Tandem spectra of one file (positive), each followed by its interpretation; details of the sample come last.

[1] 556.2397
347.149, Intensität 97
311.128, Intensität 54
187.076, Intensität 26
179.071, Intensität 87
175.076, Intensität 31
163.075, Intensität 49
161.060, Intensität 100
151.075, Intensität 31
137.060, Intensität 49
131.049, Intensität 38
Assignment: [M+NH4]+ of C26H34O12; a weak lead is COc1cc(C(OC2OC(CO)C(O)C(O)C2O)C(CO)Oc2ccc(C=CCO)cc2OC)ccc1O or something close to it. Confidence 0.52. Retention 4.0 min.
Peaks: 131.049: C9H7O+; 137.060: C8H9O2+; 151.075: C9H11O2+; 161.060: C10H9O2+; 163.075: C10H11O2+; 175.076: C11H11O2+; 179.071: C10H11O3+; 187.076: C12H11O2+; 347.149: C19H23O6+
Ranked candidates for C26H34O12 [M+NH4]+: Citrusin A, COc1cc(C=CCO)ccc1OC(CO)C(O)c1ccc(OC2OC(CO)C(O)C(O)C2O)c(OC)c1 (0.30); COc1ccc(C(OC2OC(CO)C(O)C(O)C2O)C(CO)Oc2ccc(C=CCO)cc2OC)cc1O (0.13); COc1cc(C(OC2OC(CO)C(O)C(O)C2O)C(CO)Oc2ccc(C=CCO)cc2OC)ccc1O (0.11); COc1cc(C(O)C(CO)Oc2ccc(C=CCOC3OC(CO)C(O)C(O)C3O)cc2OC)ccc1O (0.07); COc1cc(C(O)C(COC2OC(CO)C(O)C(O)C2O)Oc2ccc(C=CCO)cc2OC)ccc1O (0.07); something else (0.32)

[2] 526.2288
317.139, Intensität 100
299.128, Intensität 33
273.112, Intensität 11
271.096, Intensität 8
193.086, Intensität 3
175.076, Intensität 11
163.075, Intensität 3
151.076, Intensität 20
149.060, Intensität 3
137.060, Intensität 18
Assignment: [M+NH4]+ of C25H32O11; a weak lead is 4,7'-Epoxy-3'-methoxy-4',5,9,9'-lignanetetrol 9'-glucoside, COc1cc(C2Oc3c(O)cc(CCCO)cc3C2COC2OC(CO)C(O)C(O)C2O)ccc1O or something close to it. Class: 2-arylbenzofuran flavonoids. Confidence 0.52. Retention 4.0 min.
Peaks: 137.060: C8H9O2+; 151.076: C9H11O2+; 175.076: C11H11O2+; 271.096: C16H15O4+; 273.112: C16H17O4+; 299.128: C18H19O4+; 317.139: C18H21O5+
Ranked candidates for C25H32O11 [M+NH4]+: 4,7'-Epoxy-3'-methoxy-4',5,9,9'-lignanetetrol 9'-glucoside, COc1cc(C2Oc3c(O)cc(CCCO)cc3C2COC2OC(CO)C(O)C(O)C2O)ccc1O (0.28); Massonianoside D, COc1cc(C2Oc3c(O)cc(CCCO)cc3C2CO)ccc1OC1OC(CO)C(O)C(O)C1O (0.04); something else (0.68)

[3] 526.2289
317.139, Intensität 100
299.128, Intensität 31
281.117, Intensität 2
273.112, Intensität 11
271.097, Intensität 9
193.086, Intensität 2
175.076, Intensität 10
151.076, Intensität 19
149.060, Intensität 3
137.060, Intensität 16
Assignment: [M+NH4]+ of C25H32O11; a weak lead is 4,7'-Epoxy-3'-methoxy-4',5,9,9'-lignanetetrol 9'-glucoside, COc1cc(C2Oc3c(O)cc(CCCO)cc3C2COC2OC(CO)C(O)C(O)C2O)ccc1O or something close to it. Class: 2-arylbenzofuran flavonoids. Confidence 0.52. Retention 4.0 min.
Peaks: 137.060: C8H9O2+; 151.076: C9H11O2+; 175.076: C11H11O2+; 271.097: C16H15O4+; 273.112: C16H17O4+; 299.128: C18H19O4+; 317.139: C18H21O5+
Ranked candidates for C25H32O11 [M+NH4]+: 4,7'-Epoxy-3'-methoxy-4',5,9,9'-lignanetetrol 9'-glucoside, COc1cc(C2Oc3c(O)cc(CCCO)cc3C2COC2OC(CO)C(O)C(O)C2O)ccc1O (0.28); Massonianoside D, COc1cc(C2Oc3c(O)cc(CCCO)cc3C2CO)ccc1OC1OC(CO)C(O)C(O)C1O (0.04); something else (0.68)

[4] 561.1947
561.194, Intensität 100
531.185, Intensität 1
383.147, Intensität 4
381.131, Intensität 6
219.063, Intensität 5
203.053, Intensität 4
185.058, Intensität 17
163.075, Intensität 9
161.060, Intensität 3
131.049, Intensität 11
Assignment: [M+Na]+ of C26H34O12; a weak lead is COc1cc(C(O)C(CO)Oc2ccc(C=CCOC3OC(CO)C(O)C(O)C3O)cc2OC)ccc1O or something close to it. Confidence 0.51. Retention 4.0 min.
Peaks: 131.049: C9H7O+; 161.060: C10H9O2+; 163.075: C10H11O2+; 185.058: C10H10NaO2+; 203.053: C6H12NaO6+; 219.063: C10H12NaO4+; 381.131: C20H22NaO6+; 383.147: C20H24NaO6+; 531.185: C25H32NaO11+ (loss of CH2O); 561.194: precursor
Ranked candidates for C26H34O12 [M+Na]+: COc1cc(C(O)C(CO)Oc2ccc(C=CCOC3OC(CO)C(O)C(O)C3O)cc2OC)ccc1O (0.14); COc1cc(C(OC2OC(CO)C(O)C(O)C2O)C(CO)Oc2ccc(C=CCO)cc2OC)ccc1O (0.05); something else (0.81)

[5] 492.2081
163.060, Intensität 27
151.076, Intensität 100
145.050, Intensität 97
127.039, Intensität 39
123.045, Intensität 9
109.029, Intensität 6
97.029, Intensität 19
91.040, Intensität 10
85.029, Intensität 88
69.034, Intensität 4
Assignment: Likely C=CCc1ccc(OC2OC(COC3OC(CO)C(O)C(O)C3O)C(O)C(O)C2O)c(O)c1 or a close isomer (C21H30O12, [M+NH4]+). Class: Organooxygen compounds. Confidence 0.82. Retention 4.1 min.
Peaks: 85.029: C4H5O2+; 91.040: C3H7O3+; 97.029: C5H5O2+; 109.029: C6H5O2+; 123.045: C7H7O2+; 127.039: C6H7O3+; 145.050: C6H9O4+; 151.076: C9H11O2+; 163.060: C6H11O5+

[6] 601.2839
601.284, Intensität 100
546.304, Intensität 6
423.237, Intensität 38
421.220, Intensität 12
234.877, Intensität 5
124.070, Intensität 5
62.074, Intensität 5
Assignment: Ion C27H46NaO13+, likely [M+Na]+ of C27H46O13; structure open. A better scan would help confirm this. Confidence 0.91. Retention 4.2 min.
Peaks: 421.220: C21H34NaO7+; 423.237: C21H36NaO7+; 601.284: precursor

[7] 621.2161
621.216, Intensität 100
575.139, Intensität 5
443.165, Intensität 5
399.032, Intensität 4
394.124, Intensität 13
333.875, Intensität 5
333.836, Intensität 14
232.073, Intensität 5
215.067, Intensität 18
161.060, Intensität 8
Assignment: Ion formula C28H38NaO14+; adduct and structure open. A better scan would help confirm this. Retention 4.2 min.

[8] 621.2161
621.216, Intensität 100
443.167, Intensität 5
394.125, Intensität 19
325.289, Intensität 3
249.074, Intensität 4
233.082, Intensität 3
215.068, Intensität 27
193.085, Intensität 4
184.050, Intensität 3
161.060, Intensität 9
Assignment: [M+Na]+ of C28H38O14; a weak lead is COc1cc(C(O)C(CO)Oc2c(OC)cc(C=CCOC3OC(CO)C(O)C(O)C3O)cc2OC)cc(OC)c1O or something close to it. Class: Lignan glycosides. Confidence 0.61. Retention 4.2 min.
Peaks: 161.060: C10H9O2+; 184.050: C10H9NaO2+•; 215.068: C11H12NaO3+; 233.082: C13H13O4+; 249.074: C11H14NaO5+; 394.125: C17H23NaO9+•; 443.167: C22H28NaO8+; 621.216: precursor
Ranked candidates for C28H38O14 [M+Na]+: COc1cc(C(O)C(CO)Oc2c(OC)cc(C=CCOC3OC(CO)C(O)C(O)C3O)cc2OC)cc(OC)c1O (0.61); something else (0.39)

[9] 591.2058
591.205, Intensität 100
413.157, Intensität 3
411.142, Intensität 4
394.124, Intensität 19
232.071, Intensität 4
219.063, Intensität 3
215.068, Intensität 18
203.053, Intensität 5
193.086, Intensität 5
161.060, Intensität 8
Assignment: [M+Na]+ of C27H36O13; a weak lead is COc1cc(C(O)C(CO)Oc2c(OC)cc(C=CCOC3OC(CO)C(O)C(O)C3O)cc2OC)ccc1O or something close to it. Confidence 0.52. Retention 4.2 min.
Peaks: 161.060: C10H9O2+; 193.086: C11H13O3+; 203.053: C6H12NaO6+; 215.068: C11H12NaO3+; 219.063: C10H12NaO4+; 232.071: C11H13NaO4+•; 394.124: C17H23NaO9+•; 411.142: C21H24NaO7+; 413.157: C21H26NaO7+; 591.205: precursor
Ranked candidates for C27H36O13 [M+Na]+: COc1cc(C(O)C(CO)Oc2c(OC)cc(C=CCOC3OC(CO)C(O)C(O)C3O)cc2OC)ccc1O (0.32); something else (0.68)

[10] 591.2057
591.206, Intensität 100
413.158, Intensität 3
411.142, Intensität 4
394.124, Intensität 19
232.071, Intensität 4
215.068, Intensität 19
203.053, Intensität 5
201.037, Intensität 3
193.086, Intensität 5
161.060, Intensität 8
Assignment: Ion C27H36NaO13+, likely [M+Na]+ of C27H36O13; structure open. Class: Lignan glycosides. Confidence 0.97. Retention 4.2 min.
Peaks: 161.060: C10H9O2+; 193.086: C11H13O3+; 201.037: C6H10NaO6+; 203.053: C6H12NaO6+; 215.068: C11H12NaO3+; 232.071: C11H13NaO4+•; 394.124: C17H23NaO9+•; 411.142: C21H24NaO7+; 413.158: C21H26NaO7+; 591.206: precursor
Ranked candidates for C27H36O13 [M+Na]+: COc1cc(C(O)C(CO)Oc2c(OC)cc(C=CCOC3OC(CO)C(O)C(O)C3O)cc2OC)ccc1O (0.17); something else (0.83)

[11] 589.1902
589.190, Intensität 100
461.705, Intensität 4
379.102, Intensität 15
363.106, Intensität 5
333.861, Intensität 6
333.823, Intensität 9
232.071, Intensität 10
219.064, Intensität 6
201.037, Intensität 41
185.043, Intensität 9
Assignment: Tentative composition C27H34NaO13+. A better scan would help confirm this. Confidence 0.85. Retention 4.5 min.
Peaks: 185.043: C6H10NaO5+; 201.037: C6H10NaO6+; 219.064: C10H12NaO4+; 232.071: C11H13NaO4+•; 363.106: C16H20NaO8+; 379.102: C18H19O9+; 589.190: precursor
Ranked candidates for C27H34O13 [M+Na]+: COC(=O)C1=COC(OC2OC(CO)C(O)C(O)C2O)C2C1CC(OC(=O)C=Cc1ccc(O)c(OC)c1)C2C (0.10); something else (0.90)

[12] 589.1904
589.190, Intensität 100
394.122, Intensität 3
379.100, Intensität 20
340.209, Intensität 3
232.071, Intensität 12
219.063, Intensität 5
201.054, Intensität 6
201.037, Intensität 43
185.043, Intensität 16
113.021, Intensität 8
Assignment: Ion C27H34NaO13+, likely [M+Na]+ of C27H34O13; structure open. Confidence 0.85. Retention 4.5 min.
Peaks: 113.021: C3H6NaO3+; 185.043: C6H10NaO5+; 201.037: C6H10NaO6+; 219.063: C10H12NaO4+; 232.071: C11H13NaO4+•; 379.100: C16H20NaO9+; 589.190: precursor

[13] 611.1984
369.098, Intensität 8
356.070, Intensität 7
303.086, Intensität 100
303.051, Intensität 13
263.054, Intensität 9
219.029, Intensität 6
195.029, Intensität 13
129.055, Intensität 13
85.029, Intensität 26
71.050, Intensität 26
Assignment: Likely Hesperidin, COc1ccc(C2CC(=O)c3c(O)cc(OC4OC(COC5OC(C)C(O)C(O)C5O)C(O)C(O)C4O)cc3O2)cc1O or a close isomer (C28H34O15, [M+H]+). Class: Flavonoids. Confidence 0.85. Retention 4.5 min.
Peaks: 71.050: C4H7O+; 85.029: C4H5O2+; 129.055: C6H9O3+; 195.029: C9H7O5+; 219.029: C11H7O5+; 303.051: C15H11O7+; 303.086: C16H15O6+; 369.098: C20H17O7+
Ranked candidates for C28H34O15 [M+H]+: Hesperidin, COc1ccc(C2CC(=O)c3c(O)cc(OC4OC(COC5OC(C)C(O)C(O)C5O)C(O)C(O)C4O)cc3O2)cc1O (0.49); Neohesperidin, COc1ccc(C2CC(=O)c3c(O)cc(OC4OC(CO)C(O)C(O)C4OC4OC(C)C(O)C(O)C4O)cc3O2)cc1O (0.06); something else (0.45)

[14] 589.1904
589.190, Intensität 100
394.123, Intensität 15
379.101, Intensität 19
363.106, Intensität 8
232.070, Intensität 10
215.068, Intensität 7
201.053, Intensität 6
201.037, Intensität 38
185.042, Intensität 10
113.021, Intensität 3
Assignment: Tentative composition C27H34NaO13+. A better scan would help confirm this. Confidence 0.82. Retention 4.5 min.
Peaks: 113.021: C3H6NaO3+; 185.042: C6H10NaO5+; 201.037: C6H10NaO6+; 201.053: C10H10NaO3+; 215.068: C11H12NaO3+; 232.070: C11H13NaO4+•; 363.106: C16H20NaO8+; 379.101: C16H20NaO9+; 394.123: C17H23NaO9+•; 589.190: precursor

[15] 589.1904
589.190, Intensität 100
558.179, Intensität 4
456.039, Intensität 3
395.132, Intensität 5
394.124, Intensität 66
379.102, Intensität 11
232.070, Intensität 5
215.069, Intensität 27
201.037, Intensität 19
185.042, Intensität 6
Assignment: Tentative composition C27H34NaO13+. A better scan would help confirm this. Confidence 0.86. Retention 4.5 min.
Peaks: 185.042: C6H10NaO5+; 201.037: C6H10NaO6+; 215.069: C11H12NaO3+; 394.124: C17H23NaO9+•; 395.132: C17H24NaO9+; 589.190: precursor

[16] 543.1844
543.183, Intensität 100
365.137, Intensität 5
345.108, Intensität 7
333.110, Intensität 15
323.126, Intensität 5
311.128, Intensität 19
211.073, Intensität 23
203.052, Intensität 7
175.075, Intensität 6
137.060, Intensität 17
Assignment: [M+Na]+ of C26H32O11; a weak lead is COc1cc(C2Oc3c(OC)cc(C=CCOC4OC(CO)C(O)C(O)C4O)cc3C2CO)ccc1O or something close to it. Class: 2-arylbenzofuran flavonoids. Confidence 0.52. Retention 4.7 min.
Peaks: 137.060: C8H9O2+; 175.075: C11H11O2+; 203.052: C6H12NaO6+; 211.073: C12H12NaO2+; 311.128: C19H19O4+; 323.126: C18H20NaO4+; 333.110: C19H18NaO4+; 365.137: C20H22NaO5+; 543.183: precursor
Ranked candidates for C26H32O11 [M+Na]+: COc1cc(C2Oc3c(OC)cc(C=CCOC4OC(CO)C(O)C(O)C4O)cc3C2CO)ccc1O (0.35); Dehydrodiconiferyl alcohol 4-O-beta-D-glucopyranoside, COc1cc(C2Oc3c(OC)cc(C=CCO)cc3C2CO)ccc1OC1OC(CO)C(O)C(O)C1O (0.08); something else (0.57)

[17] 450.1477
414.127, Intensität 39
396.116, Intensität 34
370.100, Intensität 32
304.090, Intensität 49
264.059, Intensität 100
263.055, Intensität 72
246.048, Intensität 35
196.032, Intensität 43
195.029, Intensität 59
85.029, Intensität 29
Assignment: Likely metal adduct ion. Confidence 0.55. Retention 4.8 min.

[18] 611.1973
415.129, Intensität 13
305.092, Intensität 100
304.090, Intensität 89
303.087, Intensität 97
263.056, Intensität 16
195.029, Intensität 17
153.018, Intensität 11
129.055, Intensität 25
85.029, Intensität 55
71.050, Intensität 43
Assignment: Ion formula C28H35O15+; adduct and structure open. Confidence 1.00. Retention 4.8 min.
Peaks: 71.050: C4H7O+; 85.029: C4H5O2+; 129.055: C6H9O3+; 153.018: C7H5O4+; 195.029: C9H7O5+; 263.056: C13H11O6+; 303.087: C16H15O6+; 304.090: C23H12O+•

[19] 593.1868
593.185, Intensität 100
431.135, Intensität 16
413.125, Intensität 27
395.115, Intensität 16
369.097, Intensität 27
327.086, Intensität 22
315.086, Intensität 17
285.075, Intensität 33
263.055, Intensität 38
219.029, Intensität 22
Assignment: Ion C28H33O14+, likely [M+H]+ of C28H32O14; structure open. Confidence 0.73. Retention 4.8 min.
Peaks: 219.029: C11H7O5+; 263.055: C13H11O6+; 285.075: C16H13O5+; 315.086: C17H15O6+; 327.086: C18H15O6+; 369.097: C20H17O7+; 413.125: C22H21O8+; 431.135: C22H23O9+; 593.185: precursor

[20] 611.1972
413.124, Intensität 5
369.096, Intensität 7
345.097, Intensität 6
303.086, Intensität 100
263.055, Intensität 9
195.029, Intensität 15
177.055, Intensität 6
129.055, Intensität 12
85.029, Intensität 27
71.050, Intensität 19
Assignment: [M+H]+ of C28H34O15; a weak lead is Hesperidin, COc1ccc(C2CC(=O)c3c(O)cc(OC4OC(COC5OC(C)C(O)C(O)C5O)C(O)C(O)C4O)cc3O2)cc1O or something close to it. Class: Flavonoids. Confidence 0.50. Retention 4.8 min.
Peaks: 71.050: C4H7O+; 85.029: C4H5O2+; 129.055: C6H9O3+; 177.055: C10H9O3+; 195.029: C9H7O5+; 263.055: C13H11O6+; 303.086: C16H15O6+; 345.097: C18H17O7+; 413.124: C22H21O8+
Ranked candidates for C28H34O15 [M+H]+: Hesperidin, COc1ccc(C2CC(=O)c3c(O)cc(OC4OC(COC5OC(C)C(O)C(O)C5O)C(O)C(O)C4O)cc3O2)cc1O (0.50); Neohesperidin, COc1ccc(C2CC(=O)c3c(O)cc(OC4OC(CO)C(O)C(O)C4OC4OC(C)C(O)C(O)C4O)cc3O2)cc1O (0.15); something else (0.35)

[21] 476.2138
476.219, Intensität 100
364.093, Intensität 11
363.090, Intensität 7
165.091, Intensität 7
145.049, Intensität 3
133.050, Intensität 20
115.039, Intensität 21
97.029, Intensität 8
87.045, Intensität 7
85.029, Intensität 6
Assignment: By mass alone: 133.050 C5H9O4+, 115.039 C5H7O3+, 97.029 C5H5O2+, 87.045 C4H7O2+, 85.029 C4H5O2+. Retention 4.9 min.

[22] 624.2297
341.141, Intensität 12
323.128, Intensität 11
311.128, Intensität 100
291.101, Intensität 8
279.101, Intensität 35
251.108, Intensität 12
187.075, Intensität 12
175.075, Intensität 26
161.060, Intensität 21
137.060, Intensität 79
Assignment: Ion C29H38NO14+, likely [M+NH4]+ of C29H34O14; structure open. Class: 2-arylbenzofuran flavonoids. Confidence 0.90. Retention 5.0 min.
Peaks: 137.060: C8H9O2+; 161.060: C10H9O2+; 175.075: C11H11O2+; 187.075: C12H11O2+; 251.108: C17H15O2+; 311.128: C19H19O4+; 323.128: C20H19O4+; 341.141: C23H19NO2+•
Ranked candidates for C29H34O14 [M+NH4]+: COc1cc(C2Oc3c(OC)cc(C=CCOC4OC(COC(=O)CC(=O)O)C(O)C(O)C4O)cc3C2CO)ccc1O (in silico) (0.10); something else (0.90)

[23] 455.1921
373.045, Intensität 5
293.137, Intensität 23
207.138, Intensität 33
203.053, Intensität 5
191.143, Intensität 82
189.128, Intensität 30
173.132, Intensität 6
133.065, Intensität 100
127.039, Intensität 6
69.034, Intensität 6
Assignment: Tentative composition C22H31O10+. Confidence 0.51. Retention 5.0 min.
Peaks: 69.034: C4H5O+; 127.039: C6H7O3+; 133.065: C9H9O+; 173.132: C13H17+; 189.128: C13H17O+; 191.143: C13H19O+; 207.138: C13H19O2+

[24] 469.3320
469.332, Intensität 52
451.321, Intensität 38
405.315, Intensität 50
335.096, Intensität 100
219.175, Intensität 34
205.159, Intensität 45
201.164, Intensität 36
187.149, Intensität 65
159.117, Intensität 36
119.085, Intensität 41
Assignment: Ion formula C30H45O4+; adduct and structure open. Class: Prenol lipids. Confidence 1.00. Retention 5.1 min.
Peaks: 119.085: C9H11+; 159.117: C12H15+; 187.149: C14H19+; 201.164: C15H21+; 205.159: C14H21O+; 219.175: C15H23O+; 405.315: C29H41O+ (loss of CH2O2 + H2O); 451.321: C30H43O3+ (loss of H2O); 469.332: precursor

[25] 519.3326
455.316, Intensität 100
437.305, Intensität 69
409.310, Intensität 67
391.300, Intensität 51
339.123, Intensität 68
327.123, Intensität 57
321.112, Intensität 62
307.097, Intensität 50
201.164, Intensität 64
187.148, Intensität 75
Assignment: Likely CC1(C)CCC2(C(=O)O)CCC3(C)C(=CCC4C5(C)CC(O)C(O)C(C)(C(=O)O)C5CCC43C)C2C1O or a close isomer (C30H46O7, [M+H]+). Class: Prenol lipids. Confidence 0.77. Retention 5.1 min.
Peaks: 187.148: C14H19+; 201.164: C15H21+; 391.300: C28H39O+; 409.310: C28H41O2+; 437.305: C29H41O3+ (loss of CH6O4); 455.316: C29H43O4+ (loss of CH2O2 + H2O)

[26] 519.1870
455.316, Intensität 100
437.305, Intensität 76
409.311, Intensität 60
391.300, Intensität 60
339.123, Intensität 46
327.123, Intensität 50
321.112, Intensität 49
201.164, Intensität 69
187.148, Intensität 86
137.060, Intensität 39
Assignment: Ion formula C26H31O11+; adduct and structure open. Confidence 0.96. Retention 5.1 min.
Peaks: 137.060: C8H9O2+; 187.148: C14H19+; 201.164: C15H21+; 321.112: C20H17O4+; 327.123: C19H19O5+; 339.123: C20H19O5+

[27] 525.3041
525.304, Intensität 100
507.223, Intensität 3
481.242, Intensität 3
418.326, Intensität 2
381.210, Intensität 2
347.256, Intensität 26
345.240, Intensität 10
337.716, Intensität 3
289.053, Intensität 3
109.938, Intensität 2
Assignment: Ion C26H46NaO9+, likely [M+Na]+ of C26H46O9; structure open. A better scan would help confirm this. Confidence 0.73. Retention 5.1 min.
Peaks: 345.240: C20H34NaO3+; 347.256: C20H36NaO3+; 481.242: C23H38NaO9+ (loss of C3H8); 525.304: precursor

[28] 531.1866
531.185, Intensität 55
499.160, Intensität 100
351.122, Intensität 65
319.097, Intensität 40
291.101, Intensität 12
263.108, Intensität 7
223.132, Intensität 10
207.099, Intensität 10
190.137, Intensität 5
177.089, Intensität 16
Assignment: Tentative composition C27H31O11+. Confidence 0.58. Retention 5.1 min.
Peaks: 319.097: C20H15O4+; 351.122: C21H19O5+; 499.160: C26H27O10+ (loss of CH4O); 531.185: precursor

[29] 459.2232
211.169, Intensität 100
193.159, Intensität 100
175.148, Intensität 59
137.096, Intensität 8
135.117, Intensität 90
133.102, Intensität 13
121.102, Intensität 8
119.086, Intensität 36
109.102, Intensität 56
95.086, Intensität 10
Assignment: [M+H]+ of C22H34O10; a weak lead is CC1=CC(=O)CC(C)(C)C1CCC(C)OC1OC(COC(=O)CC(=O)O)C(O)C(O)C1O or something close to it. Class: Fatty Acyls. Confidence 0.70. Retention 5.1 min.
Peaks: 95.086: C7H11+; 109.102: C8H13+; 119.086: C9H11+; 121.102: C9H13+; 133.102: C10H13+; 135.117: C10H15+; 137.096: C9H13O+; 175.148: C13H19+; 193.159: C13H21O+; 211.169: C13H23O2+
Ranked candidates for C22H34O10 [M+H]+: CC1=CC(=O)CC(C)(C)C1CCC(C)OC1OC(COC(=O)CC(=O)O)C(O)C(O)C1O (0.70); something else (0.30)

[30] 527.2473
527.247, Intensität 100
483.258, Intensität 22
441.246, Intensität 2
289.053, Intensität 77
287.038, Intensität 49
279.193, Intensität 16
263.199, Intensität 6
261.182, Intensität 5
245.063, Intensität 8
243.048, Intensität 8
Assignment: Ion C24H40NaO11+, likely [M+Na]+ of C24H40O11; structure open. Confidence 0.89. Retention 5.1 min.
Peaks: 243.048: C8H12NaO7+; 245.063: C8H14NaO7+; 263.199: C15H28NaO2+; 279.193: C15H28NaO3+; 287.038: C9H12NaO9+; 289.053: C9H14NaO9+; 483.258: C23H40NaO9+ (loss of CO2); 527.247: precursor

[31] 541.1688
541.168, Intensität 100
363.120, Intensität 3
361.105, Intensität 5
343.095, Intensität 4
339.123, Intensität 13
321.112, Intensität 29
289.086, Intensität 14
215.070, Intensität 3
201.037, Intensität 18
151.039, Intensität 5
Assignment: Tentative composition C26H30NaO11+. Confidence 0.86. Retention 5.1 min.
Peaks: 151.039: C8H7O3+; 201.037: C6H10NaO6+; 215.070: C13H11O3+; 289.086: C19H13O3+; 339.123: C20H19O5+; 343.095: C20H16NaO4+; 361.105: C20H18NaO5+; 363.120: C20H20NaO5+; 541.168: precursor

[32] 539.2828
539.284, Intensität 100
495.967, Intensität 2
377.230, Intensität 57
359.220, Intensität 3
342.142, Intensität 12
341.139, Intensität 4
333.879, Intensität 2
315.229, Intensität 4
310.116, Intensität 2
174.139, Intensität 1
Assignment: Ion C26H44NaO10+, likely [M+Na]+ of C26H44O10; structure open. A better scan would help confirm this. Confidence 0.78. Retention 5.2 min.
Peaks: 359.220: C20H32NaO4+; 377.230: C20H34NaO5+; 539.284: precursor

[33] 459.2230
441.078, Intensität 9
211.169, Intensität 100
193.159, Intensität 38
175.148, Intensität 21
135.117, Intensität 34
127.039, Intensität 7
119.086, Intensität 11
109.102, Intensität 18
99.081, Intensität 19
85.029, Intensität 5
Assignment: [M+H]+ of C22H34O10; a weak lead is CC1=CC(=O)CC(C)(C)C1CCC(C)OC1OC(COC(=O)CC(=O)O)C(O)C(O)C1O or something close to it. Class: Fatty Acyls. Confidence 0.69. Retention 5.2 min.
Peaks: 85.029: C4H5O2+; 99.081: C6H11O+; 109.102: C8H13+; 119.086: C9H11+; 127.039: C6H7O3+; 135.117: C10H15+; 175.148: C13H19+; 193.159: C13H21O+; 211.169: C13H23O2+
Ranked candidates for C22H34O10 [M+H]+: CC1=CC(=O)CC(C)(C)C1CCC(C)OC1OC(COC(=O)CC(=O)O)C(O)C(O)C1O (0.69); something else (0.31)

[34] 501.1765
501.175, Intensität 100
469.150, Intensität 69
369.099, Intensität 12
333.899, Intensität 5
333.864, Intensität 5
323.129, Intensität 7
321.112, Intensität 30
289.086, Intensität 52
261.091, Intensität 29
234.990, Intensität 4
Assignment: Ion C26H29O10+, likely [M+H]+ of C26H28O10; structure open. Confidence 0.73. Retention 5.2 min.
Peaks: 261.091: C18H13O2+; 289.086: C19H13O3+; 321.112: C20H17O4+; 323.129: C20H19O4+; 369.099: C20H17O7+; 469.150: C25H25O9+ (loss of CH4O); 501.175: precursor

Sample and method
Source: Mentha x piperita
Mass spectrometer: Orbitrap Fusion
Setting: botanical garden, adult live plants
Material: stem
Project: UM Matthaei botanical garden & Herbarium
